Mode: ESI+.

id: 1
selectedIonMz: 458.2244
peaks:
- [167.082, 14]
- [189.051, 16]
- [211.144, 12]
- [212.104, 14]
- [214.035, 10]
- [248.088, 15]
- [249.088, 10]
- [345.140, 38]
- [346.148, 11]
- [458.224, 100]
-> No confident match or formula. It comes off at 2.9 min.

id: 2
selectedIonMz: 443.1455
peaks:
- [230.112, 10]
- [233.068, 100, "C13H10N2NaO+"]
- [234.070, 15]
-> [2M+Na]+ of C13H10N2O, probably Pyocyanin, C[n+]1c2ccccc2nc2c([O-])cccc21. This ion alone may not settle the call. It comes off at 3.0 min.

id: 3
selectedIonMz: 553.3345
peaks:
- [130.050, 9, "C5H8NO3+"]
- [147.078, 24]
- [169.134, 8, "C9H17N2O+"]
- [183.151, 29, "C10H19N2O+"]
- [211.145, 19, "C11H19N2O2+"]
- [227.104, 11]
- [244.129, 74, "C10H18N3O4+"]
- [245.132, 9]
- [292.203, 9, "C16H26N3O2+"]
- [553.335, 100, "C26H45N6O7+ precursor"]
-> Tentatively CC(C)CC(N)C(=O)N1CCCC1C(=O)NC(C(=O)N1CCCC1C(=O)NC(CCC(N)=O)C(=O)O)C(C)C or a related isomer (C26H44N6O7, [M+H]+). It comes off at 3.6 min.
Ranked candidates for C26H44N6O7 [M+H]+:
CC(C)CC(N)C(=O)N1CCCC1C(=O)NC(C(=O)N1CCCC1C(=O)NC(CCC(N)=O)C(=O)O)C(C)C, p=0.53
CCC(C)C(N)C(=O)N1CCCC1C(=O)NC(C(=O)N1CCCC1C(=O)NC(CCC(N)=O)C(=O)O)C(C)C (in silico), p=0.07
none of these, p=0.40

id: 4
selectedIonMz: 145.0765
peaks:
- [101.039, 4, "C8H5+ (loss of CH4N2)"]
- [104.051, 4]
- [117.056, 6]
- [118.063, 2, "C8H8N+ (loss of HCN)"]
- [128.050, 35, "C9H6N+ (loss of NH3)"]
- [129.051, 7]
- [130.044, 2]
- [145.076, 100, "C9H9N2+ precursor"]
-> Tentatively 4-Aminoquinoline, Nc1ccnc2ccccc12 (C9H8N2, [M+H]+). Likely class: Quinolines and derivatives. It comes off at 3.8 min.
Ranked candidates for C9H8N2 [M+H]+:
4-Aminoquinoline, Nc1ccnc2ccccc12, p=0.58
2-aminoquinoline, Nc1ccc2ccccc2n1, p=0.15
none of these, p=0.27

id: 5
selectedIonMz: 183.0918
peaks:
- [115.054, 14, "C9H7+ (loss of C3H4N2)"]
- [168.068, 7]
- [181.074, 3]
- [183.092, 100, "C12H11N2+ precursor"]
-> Tentatively Harman, Cc1nccc2c1[nH]c1ccccc12 (C12H10N2, [M+H]+). It comes off at 3.8 min.
Ranked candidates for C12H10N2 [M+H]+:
Harman, Cc1nccc2c1[nH]c1ccccc12, p=0.60
2,6-dimethylpyrrolo[3,2-f]indole, CC1=Cc2cc3c(cc2=N1)N=C(C)C=3, p=0.09
Marinoquinoline A, Cc1nc2ccccc2c2cc[nH]c12, p=0.07
none of these, p=0.24

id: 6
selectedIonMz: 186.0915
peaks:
- [130.067, 6, "C9H8N+ (loss of C3H4O)"]
- [143.073, 6]
- [143.959, 5]
- [158.062, 9]
- [159.063, 7]
- [162.055, 7]
- [172.074, 24, "C11H10NO+ (loss of CH2)"]
- [173.084, 12]
- [184.078, 5]
- [186.091, 100, "C12H12NO+ precursor"]
-> Ion C12H12NO+, likely [M+H]+ of C12H11NO; structure open. It comes off at 4.0 min.

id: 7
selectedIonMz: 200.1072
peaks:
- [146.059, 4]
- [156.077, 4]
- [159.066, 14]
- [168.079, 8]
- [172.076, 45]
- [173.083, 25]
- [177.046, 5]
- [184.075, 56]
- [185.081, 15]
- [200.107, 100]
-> Candidate ion formulas, none certain: C13H14NO+ (score 0.92, explains 76%). Top candidate: [M+H]+ of C13H13NO. If C13H14NO+: peaks explained: 184.075 C12H10NO+, 172.076 C11H10NO+, 168.079 C12H10N+, 146.059 C9H8NO+. Precursor loses C2H4 to 172.076, CH4O to 168.079. It comes off at 4.4 min.

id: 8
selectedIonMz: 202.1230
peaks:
- [130.066, 6, "C9H8N+ (loss of C4H8O)"]
- [158.059, 4]
- [159.069, 99]
- [160.074, 27]
- [161.079, 3]
- [172.075, 5, "C11H10NO+ (loss of C2H6)"]
- [200.108, 2]
- [202.123, 100, "C13H16NO+ precursor"]
-> [M+H]+ of C13H15NO, probably 2-butyl-1H-quinolin-4-one, CCCCc1cc(=O)c2ccccc2[nH]1. Likely class: Quinolines and derivatives. It comes off at 4.4 min.
Ranked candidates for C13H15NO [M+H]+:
2-butyl-1H-quinolin-4-one, CCCCc1cc(=O)c2ccccc2[nH]1, p=0.75
2-(2-methylpropyl)-1H-quinolin-4-one, CC(C)Cc1cc(=O)c2ccccc2[nH]1, p=0.03
none of these, p=0.22

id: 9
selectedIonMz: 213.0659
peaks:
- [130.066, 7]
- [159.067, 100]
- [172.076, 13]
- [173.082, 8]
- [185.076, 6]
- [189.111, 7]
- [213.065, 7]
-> Candidate ion formulas, none certain: C12H9N2O2+ (score 0.76, explains 52%). Top candidate: [M+H]+ of C12H8N2O2. It comes off at 5.2 min.

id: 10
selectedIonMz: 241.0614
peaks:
- [104.049, 8, "C7H6N+"]
- [131.060, 14]
- [156.067, 10]
- [157.076, 19, "C10H9N2+ (loss of C3O3)"]
- [159.054, 52, "C9H7N2O+ (loss of C4H2O2)"]
- [177.067, 18]
- [185.071, 56, "C11H9N2O+ (loss of C2O2)"]
- [186.074, 11]
- [213.066, 59, "C12H9N2O2+ (loss of CO)"]
- [241.061, 100, "C13H9N2O3+ precursor"]
-> Ion C13H9N2O3+, likely [M+H]+ of C13H8N2O3; structure open. It comes off at 5.2 min.

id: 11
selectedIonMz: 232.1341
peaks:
- [130.065, 2, "C9H8N+"]
- [144.045, 4, "C9H6NO+ (loss of C5H12O)"]
- [158.061, 5, "C10H8NO+ (loss of C4H10O)"]
- [159.069, 41]
- [160.071, 3]
- [162.055, 7, "C9H8NO2+ (loss of C5H10)"]
- [172.076, 11, "C11H10NO+ (loss of C3H8O)"]
- [175.063, 3]
- [186.091, 18, "C12H12NO+ (loss of C2H6O)"]
- [232.134, 100, "C14H18NO2+ precursor"]
-> Tentatively 1-hydroxy-2-pentylquinolin-4-one, CCCCCc1cc(=O)c2ccccc2n1O (C14H17NO2, [M+H]+). It comes off at 5.3 min.
Ranked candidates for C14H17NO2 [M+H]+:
1-hydroxy-2-pentylquinolin-4-one, CCCCCc1cc(=O)c2ccccc2n1O, p=0.59
none of these, p=0.41

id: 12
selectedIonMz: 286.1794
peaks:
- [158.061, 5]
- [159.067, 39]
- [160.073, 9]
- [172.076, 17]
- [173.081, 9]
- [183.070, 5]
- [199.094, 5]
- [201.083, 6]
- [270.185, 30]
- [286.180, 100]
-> Ion formula probably C18H24NO2+. This spectrum alone may not be enough to confirm it. It comes off at 6.0 min.

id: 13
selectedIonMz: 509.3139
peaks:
- [159.066, 2]
- [244.171, 30, "C16H22NO+"]
- [245.174, 5]
- [264.136, 2]
- [266.152, 100]
- [267.155, 19]
- [268.170, 42]
- [269.175, 9]
- [284.163, 5]
-> Ion formula probably C32H42N2NaO2+. It comes off at 6.2 min.

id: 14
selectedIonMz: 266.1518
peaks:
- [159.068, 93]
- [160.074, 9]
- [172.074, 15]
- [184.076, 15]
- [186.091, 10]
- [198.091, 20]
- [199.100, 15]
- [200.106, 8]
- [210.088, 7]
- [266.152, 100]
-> Candidate ion formulas, none certain: C18H20NO+ (score 0.37, explains 88%); C13H20N3O3+ (score 0.23, explains 95%). It comes off at 6.2 min.

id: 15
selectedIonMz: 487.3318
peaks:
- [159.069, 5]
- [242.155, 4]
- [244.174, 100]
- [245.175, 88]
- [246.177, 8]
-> Ion formula C32H43N2O2+; adduct and structure open. Some main peaks are unassigned, so the spectrum may be mixed. It comes off at 6.2 min.

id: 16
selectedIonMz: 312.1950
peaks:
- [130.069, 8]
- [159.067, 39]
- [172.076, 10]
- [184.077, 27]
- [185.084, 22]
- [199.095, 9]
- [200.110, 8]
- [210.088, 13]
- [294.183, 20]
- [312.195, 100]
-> Candidate ion formulas, none certain: C20H26NO2+ (score 0.93, explains 56%). Top candidate: [M+H]+ of C20H25NO2. If C20H26NO2+: fragment formulas: 294.183 C20H24NO+, 184.077 C12H10NO+, 172.076 C11H10NO+. Precursor loses H2O to 294.183. It comes off at 6.2 min.

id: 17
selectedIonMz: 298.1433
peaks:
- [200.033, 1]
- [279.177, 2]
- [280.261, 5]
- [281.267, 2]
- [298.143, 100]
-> Ion formula C16H21NNaO3+; adduct and structure open. This ion alone may not settle the call. It comes off at 6.5 min.

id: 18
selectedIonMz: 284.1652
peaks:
- [146.059, 14, "C9H8NO+"]
- [147.070, 10]
- [175.063, 46]
- [176.065, 8]
- [177.070, 6]
- [186.055, 9, "C11H8NO2+ (loss of C7H14)"]
- [188.072, 7, "C11H10NO2+ (loss of C7H12)"]
- [200.071, 6, "C12H10NO2+ (loss of C6H12)"]
- [282.147, 8]
- [284.165, 100, "C18H22NO2+ precursor"]
-> Ion formula probably C18H22NO2+. This spectrum alone may not be enough to confirm it. It comes off at 6.6 min.

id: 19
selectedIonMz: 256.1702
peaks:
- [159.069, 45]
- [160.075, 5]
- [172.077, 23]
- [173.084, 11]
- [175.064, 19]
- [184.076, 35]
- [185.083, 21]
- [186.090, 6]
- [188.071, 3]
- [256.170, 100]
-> Candidate ion formulas, none certain: C17H22NO+ (score 0.88, explains 79%). Top candidate: [M+H]+ of C17H21NO. If C17H22NO+: assigned ions: 186.090 C12H12NO+, 184.076 C12H10NO+, 172.077 C11H10NO+. It comes off at 6.6 min.

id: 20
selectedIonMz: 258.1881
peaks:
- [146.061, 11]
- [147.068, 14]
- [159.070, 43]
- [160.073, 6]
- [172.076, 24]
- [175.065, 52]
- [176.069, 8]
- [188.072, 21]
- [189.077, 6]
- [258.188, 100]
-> Ion formula C17H24NO+; adduct and structure open. It comes off at 6.7 min.

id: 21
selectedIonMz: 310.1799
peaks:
- [132.044, 15, "C8H6NO+"]
- [159.069, 10]
- [183.067, 18]
- [196.075, 18, "C13H10NO+"]
- [197.083, 16]
- [198.091, 26, "C13H12NO+"]
- [199.102, 9]
- [224.073, 9, "C14H10NO2+ (loss of C6H14)"]
- [290.173, 10]
- [310.180, 100, "C20H24NO2+ precursor"]
-> Ion formula probably C20H24NO2+. It comes off at 6.7 min.

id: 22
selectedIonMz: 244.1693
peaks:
- [159.069, 26]
- [172.075, 12, "C11H10NO+ (loss of C5H12)"]
- [186.060, 4]
- [244.169, 100, "C16H22NO+ precursor"]
-> Ion C16H22NO+, likely [M+H]+ of C16H21NO; structure open. Likely class: Quinolines and derivatives. It comes off at 6.7 min.
Ranked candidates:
HHQ, CCCCCCCc1cc(=O)c2ccccc2[nH]1 as [M+H]+, p=0.43
2-(5-methylhexyl)-1H-quinolin-4-one, CC(C)CCCCc1cc(=O)c2ccccc2[nH]1 as [M+H]+, p=0.06
Bufuralol, CCc1cccc2cc(C(O)CNC(C)(C)C)oc12 as [M+H-H2O]+, p=0.04
none of these, p=0.47

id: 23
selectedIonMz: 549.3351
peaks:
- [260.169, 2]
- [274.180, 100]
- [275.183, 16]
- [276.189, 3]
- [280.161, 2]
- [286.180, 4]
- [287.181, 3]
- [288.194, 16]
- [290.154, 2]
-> Unassigned. It comes off at 6.7 min.

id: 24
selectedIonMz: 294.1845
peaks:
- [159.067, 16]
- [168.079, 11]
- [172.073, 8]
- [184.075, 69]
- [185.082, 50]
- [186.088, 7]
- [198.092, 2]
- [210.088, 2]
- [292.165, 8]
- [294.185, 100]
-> Candidate ion formulas, none certain: C20H24NO+ (score 0.89, explains 56%). Top candidate: [M+H]+ of C20H23NO. If C20H24NO+: fragments: 184.075 C12H10NO+, 168.079 C12H10N+. It comes off at 7.0 min.

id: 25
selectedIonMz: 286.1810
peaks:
- [158.060, 7, "C10H8NO+"]
- [159.068, 34]
- [160.073, 8]
- [172.076, 27, "C11H10NO+"]
- [173.081, 6]
- [175.063, 16]
- [184.075, 13, "C12H10NO+"]
- [198.091, 18, "C13H12NO+ (loss of C5H12O)"]
- [284.201, 76]
- [286.180, 100, "C18H24NO2+ precursor"]
-> Ion C18H24NO2+, likely [M+H]+ of C18H23NO2; structure open. It comes off at 7.1 min.
Ranked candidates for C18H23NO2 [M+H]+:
1-hydroxy-2-[(E)-non-2-enyl]quinolin-4-one, CCCCCCC=CCc1cc(=O)c2ccccc2n1O, p=0.49
CCCCCC=CCc1c(C)c(O)c2ccccc2[n+]1[O-], p=0.19
none of these, p=0.32

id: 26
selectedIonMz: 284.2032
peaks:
- [159.069, 31]
- [160.075, 5]
- [172.077, 23, "C11H10NO+"]
- [173.084, 6]
- [175.064, 4]
- [184.078, 3]
- [185.083, 2]
- [186.092, 2, "C12H12NO+ (loss of C7H14)"]
- [198.093, 5, "C13H12NO+ (loss of C6H14)"]
- [284.203, 100, "C19H26NO+ precursor"]
-> Ion C19H26NO+, likely [M+H]+ of C19H25NO; structure open. Likely class: Quinolines and derivatives. It comes off at 7.1 min.
Ranked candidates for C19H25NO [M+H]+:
CCCCCCCC=CCc1cc(=O)c2ccccc2[nH]1 (in silico), p=0.10
none of these, p=0.90

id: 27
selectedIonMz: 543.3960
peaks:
- [159.068, 3]
- [270.188, 92, "C18H24NO+"]
- [271.190, 27]
- [272.207, 100]
- [272.748, 15]
- [273.207, 99]
- [274.209, 12]
-> Ion formula probably C36H51N2O2+. This scan alone may not settle the call. It comes off at 7.1 min.
Ranked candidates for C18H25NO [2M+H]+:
2-Nonylquinolin-4(1h)-One, CCCCCCCCCc1cc(=O)c2ccccc2[nH]1, p=0.30
none of these, p=0.70

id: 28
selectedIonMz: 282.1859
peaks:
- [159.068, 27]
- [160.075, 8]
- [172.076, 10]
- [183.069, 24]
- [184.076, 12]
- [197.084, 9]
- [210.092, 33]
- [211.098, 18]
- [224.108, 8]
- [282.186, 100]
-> Candidate ion formulas, none certain: C19H24NO+ (score 0.82, explains 91%). Top candidate: [M+H]+ of C19H23NO. If C19H24NO+: fragment formulas: 224.108 C15H14NO+, 210.092 C14H12NO+, 184.076 C12H10NO+, 172.076 C11H10NO+, 160.075 C10H10NO+. It comes off at 7.4 min.

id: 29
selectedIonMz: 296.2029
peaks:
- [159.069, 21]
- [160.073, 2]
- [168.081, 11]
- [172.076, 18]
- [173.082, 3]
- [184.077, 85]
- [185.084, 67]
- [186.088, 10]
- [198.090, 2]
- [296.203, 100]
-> Candidate ion formulas, none certain: C20H26NO+ (score 0.81, explains 84%). Top candidate: [M+H]+ of C20H25NO. If C20H26NO+: main product ions: 184.077 C12H10NO+, 172.076 C11H10NO+, 168.081 C12H10N+. It comes off at 7.5 min.

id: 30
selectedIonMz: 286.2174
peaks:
- [146.061, 1, "C9H8NO+"]
- [159.068, 13]
- [160.072, 2]
- [172.076, 9, "C11H10NO+"]
- [173.081, 1]
- [175.063, 1]
- [184.075, 1]
- [186.091, 2, "C12H12NO+"]
- [284.201, 6]
- [286.217, 100, "C19H28NO+ precursor"]
-> Tentatively 2-Decyl-1H-quinolin-4-one, CCCCCCCCCCc1cc(=O)c2ccccc2[nH]1 or a related isomer (C19H27NO, [M+H]+). Likely class: Quinolines and derivatives. It comes off at 7.5 min.
Ranked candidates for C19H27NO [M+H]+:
2-Decyl-1H-quinolin-4-one, CCCCCCCCCCc1cc(=O)c2ccccc2[nH]1, p=0.54
none of these, p=0.46

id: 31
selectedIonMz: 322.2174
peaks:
- [159.069, 37]
- [160.072, 4]
- [172.076, 20, "C11H10NO+"]
- [173.082, 9]
- [184.077, 3, "C12H10NO+"]
- [186.092, 3, "C12H12NO+"]
- [198.090, 5, "C13H12NO+"]
- [212.106, 3, "C14H14NO+"]
- [320.198, 4]
- [322.217, 100, "C22H28NO+ precursor"]
-> Ion formula probably C22H28NO+. It comes off at 7.5 min.
Ranked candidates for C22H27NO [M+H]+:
CCC=CCC=CCC=CCCCc1cc(=O)c2ccccc2[nH]1 (in silico), p=0.21
none of these, p=0.79

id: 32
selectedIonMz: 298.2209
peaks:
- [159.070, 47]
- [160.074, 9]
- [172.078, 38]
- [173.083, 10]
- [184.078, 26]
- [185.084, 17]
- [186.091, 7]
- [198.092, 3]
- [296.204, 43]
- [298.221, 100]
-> Candidate ion formulas, none certain: C17H32NOS+ (score 0.35, explains 59%). It comes off at 7.5 min.

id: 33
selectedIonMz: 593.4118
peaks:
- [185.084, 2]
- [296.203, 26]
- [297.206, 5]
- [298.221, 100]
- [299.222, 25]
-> Ion formula C38H54N2NaO2+; adduct and structure open. This ion alone may not settle the call. Some main peaks are unassigned, so the spectrum may be mixed. It comes off at 7.5 min.

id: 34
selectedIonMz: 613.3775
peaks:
- [298.218, 9, "C20H28NO+"]
- [299.230, 7]
- [314.205, 5]
- [318.182, 20]
- [319.181, 5]
- [320.201, 100]
- [321.199, 6, "C21H25N2O+"]
- [557.169, 10]
-> Ion C40H50N2NaO2+, likely [2M+Na]+ of C20H25NO; structure open. This ion alone may not settle the call. It comes off at 7.5 min.

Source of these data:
Listed for the study as a whole: Pseudomonas, Stenotrophomonas, Achromobacter
Instrument: maXis
Material: bacterial culture
Health: cystic fibrosis lung isolate
Title: MicrobialIsolates CFlungs
